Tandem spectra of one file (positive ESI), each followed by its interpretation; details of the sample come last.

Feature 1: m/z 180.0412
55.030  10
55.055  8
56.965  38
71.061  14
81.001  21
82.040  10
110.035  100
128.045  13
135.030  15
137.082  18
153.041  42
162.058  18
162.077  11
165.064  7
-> Fragments with one fitting formula: 110.035 C4H4N3O+, 55.055 C4H7+, 55.030 C2H3N2+. Formula: undetermined. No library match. Observed at 4.2 min.

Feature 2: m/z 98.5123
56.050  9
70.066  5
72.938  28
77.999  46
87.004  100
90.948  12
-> Formula: undetermined. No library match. Observed at 4.4 min.

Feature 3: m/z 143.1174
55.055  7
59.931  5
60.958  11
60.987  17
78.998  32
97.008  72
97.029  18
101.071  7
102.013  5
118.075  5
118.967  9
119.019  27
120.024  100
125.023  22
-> Best ion formula, uncertain: C7H15N2O+. Much of the strong signal is not assigned to this ion. Observed at 4.7 min.

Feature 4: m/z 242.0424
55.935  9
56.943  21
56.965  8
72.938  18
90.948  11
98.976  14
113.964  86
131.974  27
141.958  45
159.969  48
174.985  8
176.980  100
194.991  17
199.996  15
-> Reads as inorganic or metal-containing ion. Observed at 4.7 min.

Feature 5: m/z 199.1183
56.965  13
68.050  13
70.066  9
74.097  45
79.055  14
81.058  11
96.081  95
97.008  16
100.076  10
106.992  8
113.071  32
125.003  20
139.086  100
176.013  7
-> C8H15N4O2+; most likely C8H14N4O2 as [M+H]+. No structure assigned. Observed at 4.5 min.
Annotated peaks: 68.050: C4H6N+; 70.066: C4H8N+; 74.097: C4H12N+; 79.055: C6H7+; 96.081: C6H10N+; 100.076: C5H10NO+ (loss of C3H5N3O); 113.071: C5H9N2O+ (loss of C3H6N2O); 139.086: C7H11N2O+ (loss of CH4N2O)

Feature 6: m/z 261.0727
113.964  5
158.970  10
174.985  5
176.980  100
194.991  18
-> Reads as inorganic or metal-containing ion. Observed at 4.6 min.

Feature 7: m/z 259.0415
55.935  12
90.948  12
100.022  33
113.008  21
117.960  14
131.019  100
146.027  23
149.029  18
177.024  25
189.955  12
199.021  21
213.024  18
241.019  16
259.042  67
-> C8H12NaO8+; most likely C8H12O8 as [M+Na]+. No structure assigned. Observed at 4.2 min.

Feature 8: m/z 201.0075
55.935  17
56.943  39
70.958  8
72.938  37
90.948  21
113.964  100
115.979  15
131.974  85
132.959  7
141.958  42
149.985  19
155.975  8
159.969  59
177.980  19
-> Reads as inorganic or metal-containing ion. Observed at 4.5 min.

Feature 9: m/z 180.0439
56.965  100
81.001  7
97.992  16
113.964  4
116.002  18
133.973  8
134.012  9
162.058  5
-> Probably not a sample metabolite as such: calcium adduct ion, CaC6H10N3O+. Observed at 4.4 min.

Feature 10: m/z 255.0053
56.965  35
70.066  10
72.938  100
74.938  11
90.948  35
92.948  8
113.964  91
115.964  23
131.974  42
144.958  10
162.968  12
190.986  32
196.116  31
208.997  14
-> Reads as inorganic or metal-containing ion. Observed at 4.3 min.

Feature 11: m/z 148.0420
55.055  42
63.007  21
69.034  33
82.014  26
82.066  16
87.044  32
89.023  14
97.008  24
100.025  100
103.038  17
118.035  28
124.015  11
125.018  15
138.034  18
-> Fragments with one fitting formula: 87.044 C4H7O2+, 82.066 C5H8N+, 69.034 C4H5O+, 55.055 C4H7+. Formula: undetermined. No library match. Observed at 5.5 min.

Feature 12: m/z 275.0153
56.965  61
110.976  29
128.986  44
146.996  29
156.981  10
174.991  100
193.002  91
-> Probably not a sample metabolite as such: calcium adduct ion, CaC4H13NO10+. Observed at 4.2 min.

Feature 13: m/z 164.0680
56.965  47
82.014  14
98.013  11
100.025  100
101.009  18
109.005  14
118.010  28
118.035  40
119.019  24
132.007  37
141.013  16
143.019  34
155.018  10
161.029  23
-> Best ion formula, uncertain: C7H11NNaO2+. This ion alone may not settle the call. Much of the strong signal is not assigned to this ion. Observed at 4.4 min.

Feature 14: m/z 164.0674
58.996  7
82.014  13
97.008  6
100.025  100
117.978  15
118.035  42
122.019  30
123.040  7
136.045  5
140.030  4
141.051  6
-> Probably not a sample metabolite as such: magnesium adduct ion, MgC8H12O2+. A better scan would help confirm this. Observed at 5.1 min.

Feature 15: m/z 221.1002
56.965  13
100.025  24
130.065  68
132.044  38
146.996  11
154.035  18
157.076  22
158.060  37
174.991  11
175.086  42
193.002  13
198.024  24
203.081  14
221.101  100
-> Ion formula C8H14N4NaO2+; adduct and structure open. This ion alone may not settle the call. Much of the strong signal is not assigned to this ion. Observed at 4.3 min.

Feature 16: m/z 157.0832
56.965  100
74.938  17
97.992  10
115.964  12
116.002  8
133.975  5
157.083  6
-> Ion formula C6H14NaO3+; adduct and structure open. This ion alone may not settle the call. Much of the strong signal is not assigned to this ion. Observed at 5.5 min.

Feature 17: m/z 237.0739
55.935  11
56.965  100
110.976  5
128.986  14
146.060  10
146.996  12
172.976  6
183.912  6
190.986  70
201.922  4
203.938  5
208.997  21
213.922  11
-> Ion formula C8H14KN4O2+; adduct and structure open. This ion alone may not settle the call. Much of the strong signal is not assigned to this ion. Observed at 4.3 min.

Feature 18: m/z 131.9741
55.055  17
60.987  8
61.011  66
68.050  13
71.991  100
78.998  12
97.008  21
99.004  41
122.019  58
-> Formula: undetermined. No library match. Observed at 4.1 min.

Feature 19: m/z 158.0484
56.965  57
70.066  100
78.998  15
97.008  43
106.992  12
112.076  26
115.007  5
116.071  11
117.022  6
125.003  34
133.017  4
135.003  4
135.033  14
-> Fragments with one fitting formula: 70.066 C4H8N+. Often a marker: 70.066 (proline immonium); isomers are possible. Formula: undetermined. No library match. Observed at 4.7 min.

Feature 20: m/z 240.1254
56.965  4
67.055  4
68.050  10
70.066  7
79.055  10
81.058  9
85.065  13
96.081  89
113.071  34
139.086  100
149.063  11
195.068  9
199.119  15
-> Mass differences fit C3H9NO2 to 149.063. Fragments with one fitting formula: 96.081 C6H10N+, 85.065 C5H9O+, 79.055 C6H7+, 70.066 C4H8N+, 68.050 C4H6N+. Formula: undetermined. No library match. Observed at 4.3 min.

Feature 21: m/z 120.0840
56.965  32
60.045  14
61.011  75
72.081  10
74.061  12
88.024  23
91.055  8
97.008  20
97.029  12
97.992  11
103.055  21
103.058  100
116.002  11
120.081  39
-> Best ion formula, uncertain: C5H14NS+. The call may need more than this one scan. Observed at 4.3 min.
Annotated peaks: 61.011: C2H5S+ (loss of C3H9N); 72.081: C4H10N+ (loss of CH4S); 103.058: C5H11S+ (loss of NH3)

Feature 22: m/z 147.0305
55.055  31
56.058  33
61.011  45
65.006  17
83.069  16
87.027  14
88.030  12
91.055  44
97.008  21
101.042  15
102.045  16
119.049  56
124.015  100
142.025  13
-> Fragments with one fitting formula: 55.055 C4H7+. Formula: undetermined. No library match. Observed at 4.2 min.

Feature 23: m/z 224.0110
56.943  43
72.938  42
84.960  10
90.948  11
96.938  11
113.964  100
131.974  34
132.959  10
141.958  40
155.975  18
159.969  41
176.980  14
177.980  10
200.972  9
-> Reads as inorganic or metal-containing ion. Observed at 4.4 min.

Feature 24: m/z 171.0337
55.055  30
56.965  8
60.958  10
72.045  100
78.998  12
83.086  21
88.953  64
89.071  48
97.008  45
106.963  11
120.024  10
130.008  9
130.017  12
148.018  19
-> Fragments with one fitting formula: 55.055 C4H7+. Formula: undetermined. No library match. Observed at 4.5 min.

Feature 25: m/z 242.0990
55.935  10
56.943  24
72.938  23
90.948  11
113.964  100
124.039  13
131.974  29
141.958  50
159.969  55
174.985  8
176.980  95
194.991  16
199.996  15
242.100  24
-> Ion formula C9H17NNaO5+; adduct and structure open. This ion alone may not settle the call. Much of the strong signal is not assigned to this ion. Observed at 5.0 min.

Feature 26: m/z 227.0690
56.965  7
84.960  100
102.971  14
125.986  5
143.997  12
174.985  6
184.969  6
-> Probably not a sample metabolite as such: calcium adduct ion, CaC8H15N2O3+. Observed at 4.5 min.

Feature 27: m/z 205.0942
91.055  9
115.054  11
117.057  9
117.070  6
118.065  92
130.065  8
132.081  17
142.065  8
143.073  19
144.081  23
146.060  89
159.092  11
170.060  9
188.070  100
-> C11H13N2O2+; most likely C11H12N2O2 as [M+H]+. No structure assigned. Observed at 5.5 min.
Annotated peaks: 91.055: C7H7+; 115.054: C9H7+ (loss of C2H6N2O2); 117.070: C9H9+ (loss of C2H4N2O2); 118.065: C8H8N+ (loss of C3H5NO2); 130.065: C9H8N+ (loss of C2H5NO2); 132.081: C9H10N+ (loss of C2H3NO2); 142.065: C10H8N+ (loss of CH5NO2); 143.073: C10H9N+•; 144.081: C10H10N+ (loss of CH3NO2); 146.060: C9H8NO+ (loss of C2H5NO); 159.092: C10H11N2+ (loss of CH2O2); 170.060: C11H8NO+ (loss of H2O + NH3); 188.070: C11H10NO2+ (loss of NH3)

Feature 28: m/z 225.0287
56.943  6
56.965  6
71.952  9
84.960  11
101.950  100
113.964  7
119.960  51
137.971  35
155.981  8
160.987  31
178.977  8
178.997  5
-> Reads as inorganic or metal-containing ion. Observed at 4.8 min.

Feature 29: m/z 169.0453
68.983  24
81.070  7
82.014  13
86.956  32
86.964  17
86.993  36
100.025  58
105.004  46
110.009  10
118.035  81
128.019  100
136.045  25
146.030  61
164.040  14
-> Probably not a sample metabolite as such: magnesium adduct ion, MgC5H9N2O3+. Observed at 5.1 min.

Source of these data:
Organism: Arabidopsis thaliana
Instrument: Q Exactive
This injection: time: 1 h after wounding; genotype: wild type (Col); method: C18 reverse phase, positive ESI, Q Exactive; material: leaves; treatment: wounding; setting: far-red enriched light; extract: methanol-water (1:1)
Project: Athaliana WT mutant 0-6h positive mode
MassIVE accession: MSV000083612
